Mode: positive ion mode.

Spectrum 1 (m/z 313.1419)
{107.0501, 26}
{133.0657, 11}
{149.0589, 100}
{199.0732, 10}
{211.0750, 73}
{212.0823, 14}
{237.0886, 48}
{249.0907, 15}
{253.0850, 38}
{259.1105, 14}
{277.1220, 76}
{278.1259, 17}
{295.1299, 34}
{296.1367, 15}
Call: Likely formula C19H20O4 ([M+H]+, ion C19H21O4+). (p = 0.80). Retention time: 3.5 min.
Fragment ions: 277.1220 C19H17O2+ loss of 2 H2O; 259.1105 C19H15O+ loss of 3 H2O; 253.0850 C16H13O3+ loss of C3H8O; 249.0907 C17H13O2+ loss of C2H8O2; 212.0823 C14H12O2+•; 211.0750 C14H11O2+; 149.0589 C9H9O2+

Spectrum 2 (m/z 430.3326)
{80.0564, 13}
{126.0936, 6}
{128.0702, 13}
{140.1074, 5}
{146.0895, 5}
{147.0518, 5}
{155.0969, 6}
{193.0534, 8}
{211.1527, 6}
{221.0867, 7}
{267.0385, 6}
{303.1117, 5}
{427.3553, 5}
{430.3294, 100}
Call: Ion formula probably C27H44NO3+. This scan alone may not settle the call. Retention time: 3.6 min.

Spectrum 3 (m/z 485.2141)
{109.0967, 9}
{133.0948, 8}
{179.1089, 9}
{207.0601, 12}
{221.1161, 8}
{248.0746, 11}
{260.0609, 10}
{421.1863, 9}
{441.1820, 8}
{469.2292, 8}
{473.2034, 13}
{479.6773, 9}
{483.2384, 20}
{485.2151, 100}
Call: Ion formula probably C25H34NaO8+. This scan alone may not settle the call. Retention time: 3.6 min.

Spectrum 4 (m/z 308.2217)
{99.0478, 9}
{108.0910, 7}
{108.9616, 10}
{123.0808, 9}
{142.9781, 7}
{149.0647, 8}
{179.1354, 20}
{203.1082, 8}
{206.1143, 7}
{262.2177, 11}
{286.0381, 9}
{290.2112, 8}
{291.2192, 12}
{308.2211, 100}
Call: Ion formula probably C18H30NO3+. Retention time: 3.6 min.

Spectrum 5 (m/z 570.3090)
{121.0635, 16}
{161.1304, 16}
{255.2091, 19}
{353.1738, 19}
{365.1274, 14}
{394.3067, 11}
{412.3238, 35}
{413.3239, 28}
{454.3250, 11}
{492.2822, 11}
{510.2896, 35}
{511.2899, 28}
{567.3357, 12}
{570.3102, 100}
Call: Ion formula probably C29H48NO8S+. Retention time: 3.6 min.

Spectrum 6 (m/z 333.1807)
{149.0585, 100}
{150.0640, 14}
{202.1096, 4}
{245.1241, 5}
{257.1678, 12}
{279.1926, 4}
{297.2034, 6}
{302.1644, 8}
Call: Likely formula C18H24N2O4 ([M+H]+, ion C18H25N2O4+). (p = 0.81). Retention time: 3.6 min.
Structure candidates for C18H24N2O4 [M+H]+, most likely first: 0.14 CCN1OC2(CCN(Cc3ccc4c(c3)OCCO4)CC2)CC1=O; 0.86 not listed
Fragment ions: 149.0585 C9H9O2+

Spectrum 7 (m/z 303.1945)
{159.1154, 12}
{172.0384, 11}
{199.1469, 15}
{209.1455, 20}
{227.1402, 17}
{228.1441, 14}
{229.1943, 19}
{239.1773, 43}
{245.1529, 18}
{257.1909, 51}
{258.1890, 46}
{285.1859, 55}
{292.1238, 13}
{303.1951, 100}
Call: Ion formula probably C19H27O3+. Retention time: 3.6 min.

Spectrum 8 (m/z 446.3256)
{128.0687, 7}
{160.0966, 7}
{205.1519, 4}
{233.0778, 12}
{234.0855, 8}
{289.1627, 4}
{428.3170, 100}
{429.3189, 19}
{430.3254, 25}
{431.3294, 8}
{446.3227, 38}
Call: Ion formula probably C27H44NO4+. Retention time: 3.6 min.

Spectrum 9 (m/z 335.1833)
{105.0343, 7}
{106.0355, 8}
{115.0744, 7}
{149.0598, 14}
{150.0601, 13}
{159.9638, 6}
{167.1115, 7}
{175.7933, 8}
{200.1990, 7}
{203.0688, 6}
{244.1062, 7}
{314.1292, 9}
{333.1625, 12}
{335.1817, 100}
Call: Ion formula probably C17H28NaO5+. This ion alone may not settle the call. Retention time: 3.6 min.

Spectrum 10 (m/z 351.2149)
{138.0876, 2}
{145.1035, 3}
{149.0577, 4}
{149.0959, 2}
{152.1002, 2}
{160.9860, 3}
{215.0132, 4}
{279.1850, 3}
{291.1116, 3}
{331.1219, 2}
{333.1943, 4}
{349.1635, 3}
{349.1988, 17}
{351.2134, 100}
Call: Ion formula probably C18H32NaO5+. This scan alone may not settle the call. Retention time: 3.7 min.

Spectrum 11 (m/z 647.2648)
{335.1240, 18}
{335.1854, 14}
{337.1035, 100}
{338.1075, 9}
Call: Ion formula probably C38H40NaO8+. (p = 0.83). Retention time: 3.7 min.
Fragment ions: 337.1035 C18H18NaO5+; 335.1854 C19H27O5+; 335.1240 C19H20NaO4+

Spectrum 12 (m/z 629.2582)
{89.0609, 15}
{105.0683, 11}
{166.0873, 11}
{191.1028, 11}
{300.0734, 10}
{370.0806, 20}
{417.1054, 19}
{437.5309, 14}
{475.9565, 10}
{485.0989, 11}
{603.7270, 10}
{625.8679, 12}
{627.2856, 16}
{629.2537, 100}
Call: The ion is C31H42NaO12+. This ion alone may not settle the call. Retention time: 3.7 min.

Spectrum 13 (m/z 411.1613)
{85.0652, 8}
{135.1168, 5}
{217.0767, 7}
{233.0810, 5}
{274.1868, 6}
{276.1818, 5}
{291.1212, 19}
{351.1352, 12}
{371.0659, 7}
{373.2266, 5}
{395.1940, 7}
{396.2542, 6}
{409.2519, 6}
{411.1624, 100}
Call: Ion formula probably C18H28NaO9+. This scan alone may not settle the call. Retention time: 3.8 min.

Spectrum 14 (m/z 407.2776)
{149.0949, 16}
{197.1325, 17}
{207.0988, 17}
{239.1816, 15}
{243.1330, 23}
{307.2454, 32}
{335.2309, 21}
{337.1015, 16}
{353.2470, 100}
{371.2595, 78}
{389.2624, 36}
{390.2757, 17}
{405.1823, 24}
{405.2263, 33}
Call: Ion formula probably C24H39O5+. Retention time: 3.8 min.

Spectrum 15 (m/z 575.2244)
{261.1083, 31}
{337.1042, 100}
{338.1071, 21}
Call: Ion formula probably C31H36NaO9+. (p = 0.60). Retention time: 3.8 min.
Fragment ions: 261.1083 C13H18NaO4+

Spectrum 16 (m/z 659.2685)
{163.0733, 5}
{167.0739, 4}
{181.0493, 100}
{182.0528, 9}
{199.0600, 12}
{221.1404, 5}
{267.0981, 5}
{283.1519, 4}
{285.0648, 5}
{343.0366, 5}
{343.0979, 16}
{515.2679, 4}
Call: Likely formula C34H42O13 ([M+H]+, ion C34H43O13+). This scan alone may not settle the call. (p = 0.71). Retention time: 3.8 min.
Fragment ions: 283.1519 C15H23O5+; 199.0600 C9H11O5+; 181.0493 C9H9O4+

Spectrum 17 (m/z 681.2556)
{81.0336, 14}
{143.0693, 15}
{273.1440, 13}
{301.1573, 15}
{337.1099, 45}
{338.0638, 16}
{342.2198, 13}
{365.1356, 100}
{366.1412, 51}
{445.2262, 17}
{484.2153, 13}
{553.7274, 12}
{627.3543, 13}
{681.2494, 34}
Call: Ion formula probably C34H42NaO13+. This ion alone may not settle the call. (p = 0.57). Retention time: 3.9 min.
Fragment ions: 681.2494 precursor; 366.1412 C20H23NaO5+•; 338.0638 C15H14O9+•; 301.1573 C22H21O+; 273.1440 C15H22NaO3+; 143.0693 C7H11O3+; 81.0336 C5H5O+

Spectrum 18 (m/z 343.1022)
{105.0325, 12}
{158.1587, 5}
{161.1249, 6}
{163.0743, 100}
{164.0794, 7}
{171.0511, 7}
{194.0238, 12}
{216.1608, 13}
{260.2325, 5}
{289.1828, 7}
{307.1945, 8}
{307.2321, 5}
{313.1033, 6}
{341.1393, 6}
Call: Likely formula C15H20O10 ([M+H-H2O]+, ion C15H19O9+). This scan alone may not settle the call. (p = 0.85). Retention time: 3.9 min.
Structure candidates for C15H20O10 [M+H-H2O]+, most likely first: 0.42 COc1cc(C(=O)OCC2OC(O)C(O)C(O)C2O)cc(OC)c1O; 0.08 Benzoic acid + 1O, 2MeO, O-Hex, COc1cc(C(=O)OC2OC(CO)C(O)C(O)C2O)cc(OC)c1O; 0.04 COc1cc(C(=O)OC2C(O)OC(CO)C(O)C2O)cc(OC)c1O; 0.03 COc1cc(C(=O)OCC(O)C(O)C(O)C(O)C=O)cc(OC)c1O (in silico); 0.43 not listed
Fragment ions: 163.0743 C10H11O2+; 105.0325 C7H5O+

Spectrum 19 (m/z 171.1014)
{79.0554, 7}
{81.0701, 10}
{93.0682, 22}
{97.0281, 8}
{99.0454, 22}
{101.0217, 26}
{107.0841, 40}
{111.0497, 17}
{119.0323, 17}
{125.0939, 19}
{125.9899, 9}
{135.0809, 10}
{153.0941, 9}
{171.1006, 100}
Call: The ion is C9H15O3+. Retention time: 3.9 min.

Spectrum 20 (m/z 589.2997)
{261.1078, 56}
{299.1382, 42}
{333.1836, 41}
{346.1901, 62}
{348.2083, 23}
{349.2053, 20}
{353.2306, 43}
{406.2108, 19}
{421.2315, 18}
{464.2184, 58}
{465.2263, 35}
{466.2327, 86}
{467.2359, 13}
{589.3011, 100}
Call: Tentatively C=CC1=C(C)C(CC2=NC(=Cc3[nH]c(CC4NC(=O)C(C)=C4CC)c(C)c3CCC(=O)O)C(CCC(=O)O)=C2C)NC1=O (C33H40N4O6, [M+H]+). Likely class: Tetrapyrroles and derivatives. (p = 0.61). Retention time: 4.0 min.
Structure candidates for C33H40N4O6 [M+H]+, most likely first: 0.61 C=CC1=C(C)C(CC2=NC(=Cc3[nH]c(CC4NC(=O)C(C)=C4CC)c(C)c3CCC(=O)O)C(CCC(=O)O)=C2C)NC1=O; 0.39 not listed
Fragment ions: 589.3011 precursor; 466.2327 C26H32N3O5+; 465.2263 C28H33O6+; 421.2315 C22H33N2O6+; 406.2108 C24H28N3O3+; 349.2053 C14H29N4O6+; 348.2083 C24H28O2+•; 346.1901 C22H24N3O+; 333.1836 C23H25O2+; 299.1382 C17H19N2O3+; 261.1078 C10H17N2O6+

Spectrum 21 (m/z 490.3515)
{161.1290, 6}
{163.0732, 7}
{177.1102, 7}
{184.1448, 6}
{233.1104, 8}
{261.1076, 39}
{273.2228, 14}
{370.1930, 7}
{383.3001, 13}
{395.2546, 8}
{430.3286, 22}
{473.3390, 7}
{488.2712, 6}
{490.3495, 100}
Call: Ion formula probably C29H48NO5+. Retention time: 4.0 min.

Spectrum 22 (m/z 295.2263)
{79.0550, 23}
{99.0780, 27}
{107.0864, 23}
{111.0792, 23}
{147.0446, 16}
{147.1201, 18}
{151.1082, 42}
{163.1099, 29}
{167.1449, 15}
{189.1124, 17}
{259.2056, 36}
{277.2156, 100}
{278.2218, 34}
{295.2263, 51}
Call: The ion is C18H31O3+. Retention time: 4.0 min.

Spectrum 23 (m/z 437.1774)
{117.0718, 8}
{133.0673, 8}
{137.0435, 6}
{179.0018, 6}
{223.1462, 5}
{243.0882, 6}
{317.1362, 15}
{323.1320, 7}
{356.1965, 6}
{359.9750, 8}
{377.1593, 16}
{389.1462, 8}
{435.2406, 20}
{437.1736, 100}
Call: Ion formula probably C20H30NaO9+. This scan alone may not settle the call. Retention time: 4.1 min.

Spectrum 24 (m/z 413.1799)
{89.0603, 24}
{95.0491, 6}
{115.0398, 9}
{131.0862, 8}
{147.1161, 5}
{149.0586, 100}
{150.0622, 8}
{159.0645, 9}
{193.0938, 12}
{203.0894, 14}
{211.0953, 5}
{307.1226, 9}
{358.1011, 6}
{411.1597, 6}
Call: Ion formula probably C21H25N4O5+. This scan alone may not settle the call. (p = 0.75). Retention time: 4.1 min.
Fragment ions: 211.0953 C11H15O4+; 159.0645 C7H11O4+; 149.0586 C9H9O2+; 147.1161 C11H15+; 95.0491 C6H7O+

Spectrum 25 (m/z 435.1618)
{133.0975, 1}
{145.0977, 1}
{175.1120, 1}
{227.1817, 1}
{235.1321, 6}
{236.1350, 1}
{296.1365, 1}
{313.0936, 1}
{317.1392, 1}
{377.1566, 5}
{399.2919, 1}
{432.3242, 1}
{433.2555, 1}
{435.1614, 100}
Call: Ion formula probably C20H28NaO9+. This scan alone may not settle the call. (p = 0.79). Retention time: 4.1 min.
Fragment ions: 435.1614 precursor; 296.1365 C17H21NaO3+•; 235.1321 C14H19O3+; 175.1120 C12H15O+

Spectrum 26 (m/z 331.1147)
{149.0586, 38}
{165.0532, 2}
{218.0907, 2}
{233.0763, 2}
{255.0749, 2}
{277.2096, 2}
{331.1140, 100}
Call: Ion formula probably C16H20NaO6+. (p = 0.65). Retention time: 4.1 min.
Fragment ions: 331.1140 precursor; 233.0763 C11H14NaO4+ loss of C5H6O2; 165.0532 C9H9O3+; 149.0586 C9H9O2+

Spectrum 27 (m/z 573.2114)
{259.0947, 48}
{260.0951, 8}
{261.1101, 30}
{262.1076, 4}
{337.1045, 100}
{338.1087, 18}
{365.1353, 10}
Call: Candidate ion formulas, none certain: C25H37N2O11S+, score 0.10. Retention time: 4.1 min.

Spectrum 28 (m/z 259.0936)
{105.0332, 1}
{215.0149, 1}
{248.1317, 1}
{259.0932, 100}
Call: Ion formula probably C13H16NaO4+. This scan alone may not settle the call. Retention time: 4.1 min.

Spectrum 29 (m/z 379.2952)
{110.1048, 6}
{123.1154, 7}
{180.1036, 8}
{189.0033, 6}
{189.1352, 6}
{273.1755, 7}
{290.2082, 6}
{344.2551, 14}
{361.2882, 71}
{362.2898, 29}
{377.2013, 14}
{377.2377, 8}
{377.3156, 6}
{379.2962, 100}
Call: The ion is C22H39N2O3+. This scan alone may not settle the call. Retention time: 4.2 min.

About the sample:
Organism: Homo sapiens
Mass spectrometer: maXis
Run details: material: feces
Dataset: Danone fermentation study
Keywords: fecal, fermentation, fermented foods
